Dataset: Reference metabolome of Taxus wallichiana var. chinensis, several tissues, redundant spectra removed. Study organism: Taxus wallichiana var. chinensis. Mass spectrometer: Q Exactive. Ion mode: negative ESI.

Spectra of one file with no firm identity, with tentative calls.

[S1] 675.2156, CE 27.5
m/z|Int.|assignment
59.014|6|C2H3O2-
71.014|4|
89.024|7|C3H5O3-
93.035|30|C6H5O-
119.035|3|
137.024|100|C7H5O3-
145.030|3|
162.032|5|
179.056|8|C6H11O6-
299.077|11|C13H15O8-
357.119|9|C16H21O9-
375.130|4|C16H23O10-
Annotation: Best ion formula, uncertain: C29H39O18-. (p = 0.51)

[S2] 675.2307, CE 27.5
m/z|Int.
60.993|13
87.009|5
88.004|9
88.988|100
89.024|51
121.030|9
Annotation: Small ions: 89.024 C3H5O3-, 87.009 C3H3O3-. Commonly read as 89.024 (lactate), though other structures fit. Formula candidates: C34H35N4O11- 0.23. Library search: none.

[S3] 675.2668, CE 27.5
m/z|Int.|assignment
59.014|44|C2H3O2-
88.988|27|C2HO4-
89.024|14|C3H5O3-
121.030|100|C7H5O2-
149.062|8|C9H9O2-
167.071|10|C9H11O3-
325.143|12|
398.461|10|
493.212|38|
535.218|16|C27H35O11- loss of C7H8O3
591.284|8|
Annotation: Best ion formula, uncertain: C34H43O14-. (p = 0.71).
Structure candidates for C33H42O12 [M+HCOO]-, most likely first: Trigonosin D, C=C(C)C1(OC(=O)c2ccccc2)C(OC(C)=O)C(C)C2(O)C(C(OC(C)=O)C3(C)OC4(C(O)C(C)CC24)C3O)C1OC(C)=O 17%; CC(=O)OC1CC2OCC2(OC(C)=O)C2C(OC(=O)c3ccccc3)C3(C(C)(C)O)CC(O)C(C)=C3C(O)C(OC(C)=O)C12C 7%; none of these 76%

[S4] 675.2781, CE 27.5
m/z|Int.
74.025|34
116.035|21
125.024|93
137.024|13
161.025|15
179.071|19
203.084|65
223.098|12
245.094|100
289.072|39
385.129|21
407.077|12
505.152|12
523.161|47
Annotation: Small ions: 125.024 C6H5O3-, 116.035 C4H6NO3-, 74.025 C2H4NO2-. Commonly read as 74.025 (glycinate), though other structures fit. No formula scored well. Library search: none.

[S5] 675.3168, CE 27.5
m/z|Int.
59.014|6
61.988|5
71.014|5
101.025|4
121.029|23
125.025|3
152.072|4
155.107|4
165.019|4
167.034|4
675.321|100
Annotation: Small ions: 165.019 C8H5O4-, 155.107 C9H15O2-, 152.072 C8H10NO2-, 125.025 C6H5O3-, 101.025 C4H5O3-, 71.014 C3H3O2-, 59.014 C2H3O2-. No formula scored well. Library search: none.

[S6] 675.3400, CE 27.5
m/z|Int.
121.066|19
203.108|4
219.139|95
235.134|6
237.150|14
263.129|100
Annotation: Small ions: 121.066 C8H9O-. Formula candidates: C36H51O12- 0.36; C37H47N4O8- 0.10. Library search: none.

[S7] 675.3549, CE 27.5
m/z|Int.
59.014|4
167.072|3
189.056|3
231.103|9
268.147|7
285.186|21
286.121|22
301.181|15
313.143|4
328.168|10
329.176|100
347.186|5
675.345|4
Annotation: Formula candidates: C41H47N4O5- 0.16. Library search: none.

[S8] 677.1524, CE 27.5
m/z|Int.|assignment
109.030|24|C6H5O2-
111.045|14|C6H7O2-
123.045|17|C7H7O2-
125.025|14|C6H5O3-
139.040|51|C7H7O3-
151.040|9|C8H7O3-
163.004|31|
164.012|23|
177.019|9|C9H5O4-
179.035|28|C9H7O4-
205.014|28|
233.009|15|
319.083|55|C16H15O7-
357.062|100|C18H13O8-
Annotation: Best ion formula, uncertain: C34H29O15-. (p = 0.63)

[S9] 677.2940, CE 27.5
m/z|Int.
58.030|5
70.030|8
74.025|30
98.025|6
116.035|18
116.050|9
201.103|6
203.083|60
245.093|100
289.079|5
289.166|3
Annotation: Small ions: 116.050 C8H6N-, 116.035 C4H6NO3-, 98.025 C4H4NO2-, 74.025 C2H4NO2-, 70.030 C3H4NO-. Commonly read as 74.025 (glycinate), though other structures fit. No formula scored well. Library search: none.

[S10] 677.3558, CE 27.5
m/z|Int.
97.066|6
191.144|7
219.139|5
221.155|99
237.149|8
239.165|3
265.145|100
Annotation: Small ions: 97.066 C6H9O-. Formula candidates: C36H53O12- 0.32; C37H49N4O8- 0.09. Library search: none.

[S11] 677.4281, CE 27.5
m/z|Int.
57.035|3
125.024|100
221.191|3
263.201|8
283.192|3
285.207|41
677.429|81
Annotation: Small ions: 125.024 C6H5O3-. Formula candidates: C39H57N4O6- 0.11. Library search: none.

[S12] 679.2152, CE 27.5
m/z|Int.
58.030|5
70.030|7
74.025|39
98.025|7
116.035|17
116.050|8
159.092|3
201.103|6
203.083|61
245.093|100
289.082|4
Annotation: Small ions: 116.050 C8H6N-, 116.035 C4H6NO3-, 98.025 C4H4NO2-, 74.025 C2H4NO2-, 70.030 C3H4NO-, 58.030 C2H4NO-. Commonly read as 74.025 (glycinate), though other structures fit. No formula scored well. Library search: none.

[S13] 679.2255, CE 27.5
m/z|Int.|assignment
71.014|24|C3H3O2-
115.004|68|C4H3O4-
119.050|16|C8H7O-
145.030|82|C9H5O2-
161.046|29|C6H9O5-
163.040|17|C9H7O3-
175.061|18|C7H11O5-
193.072|69|C7H13O6-
211.076|100|C14H11O2-
265.087|25|C17H13O3-
273.061|19|C11H13O8-
291.072|58|C11H15O9-
309.077|15|C18H13O5-
339.109|53|C16H19O8-
Annotation: Best ion formula, uncertain: C32H39O16-. (p = 0.60)

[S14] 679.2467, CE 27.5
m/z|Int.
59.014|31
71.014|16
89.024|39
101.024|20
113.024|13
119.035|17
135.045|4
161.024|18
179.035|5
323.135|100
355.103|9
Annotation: Formula candidates: C29H43O18- 0.74. If C29H43O18-: assigned ions: 355.103 C16H19O9-, 323.135 C13H23O9-, 179.035 C9H7O4-, 161.024 C9H5O3-, 119.035 C4H7O4-, 113.024 C5H5O3-, 101.024 C4H5O3-, 89.024 C3H5O3-, 71.014 C3H3O2-, 59.014 C2H3O2-. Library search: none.

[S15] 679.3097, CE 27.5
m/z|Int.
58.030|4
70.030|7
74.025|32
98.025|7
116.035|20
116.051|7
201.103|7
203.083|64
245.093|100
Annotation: Small ions: 116.051 C8H6N-, 116.035 C4H6NO3-, 98.025 C4H4NO2-, 74.025 C2H4NO2-, 70.030 C3H4NO-. Commonly read as 74.025 (glycinate), though other structures fit. Formula candidates: C33H47N2O13- 0.12. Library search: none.
